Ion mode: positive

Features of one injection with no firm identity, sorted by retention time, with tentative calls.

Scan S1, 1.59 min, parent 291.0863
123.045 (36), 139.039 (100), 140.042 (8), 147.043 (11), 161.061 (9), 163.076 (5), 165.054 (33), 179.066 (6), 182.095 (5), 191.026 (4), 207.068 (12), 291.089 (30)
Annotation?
Composition C15H15O6+; not identified further. This scan alone may not settle the call.
Possible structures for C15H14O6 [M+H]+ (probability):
  epicatechin, Oc1cc(O)c2c(c1)OC(c1ccc(O)c(O)c1)C(O)C2, p=23%
  O=C1C=CC(C2Oc3cc(O)cc(O)c3CC2O)CC1=O, p=4%
  something else, p=73%
Peak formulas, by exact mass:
  291.089 = precursor
  165.054 = C9H9O3+
  163.076 = C10H11O2+
  147.043 = C9H7O2+
  139.039 = C7H7O3+

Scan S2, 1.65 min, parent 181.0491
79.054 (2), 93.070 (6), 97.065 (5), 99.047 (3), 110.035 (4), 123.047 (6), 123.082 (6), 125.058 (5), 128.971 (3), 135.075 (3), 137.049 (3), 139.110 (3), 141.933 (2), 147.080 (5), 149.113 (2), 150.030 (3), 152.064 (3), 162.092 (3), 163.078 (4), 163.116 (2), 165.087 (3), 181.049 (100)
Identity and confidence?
Best ion formula, uncertain: C9H9O4+.

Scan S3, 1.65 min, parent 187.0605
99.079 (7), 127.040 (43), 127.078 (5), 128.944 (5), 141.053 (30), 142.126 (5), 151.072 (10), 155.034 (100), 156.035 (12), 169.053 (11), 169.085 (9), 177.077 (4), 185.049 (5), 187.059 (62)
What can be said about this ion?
Likely formula C8H10O5 ([M+H]+, ion C8H11O5+). This scan alone may not settle the call.
Possible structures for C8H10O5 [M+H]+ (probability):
  methyl 2-(3-methoxy-5-oxo-2H-furan-2-yl)acetate, COC(=O)CC1OC(=O)C=C1OC, p=12%
  methyl 4-methoxy-2-methyl-5-oxo-2H-furan-3-carboxylate, COC(=O)C1=C(OC)C(=O)OC1C, p=3%
  something else, p=85%
Peak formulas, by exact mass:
  187.059 = precursor
  155.034 = C7H7O4+ loss of CH4O
  141.053 = C7H9O3+ loss of CH2O2
  127.040 = C6H7O3+ loss of C2H4O2
  99.079 = C6H11O+ loss of C2O4
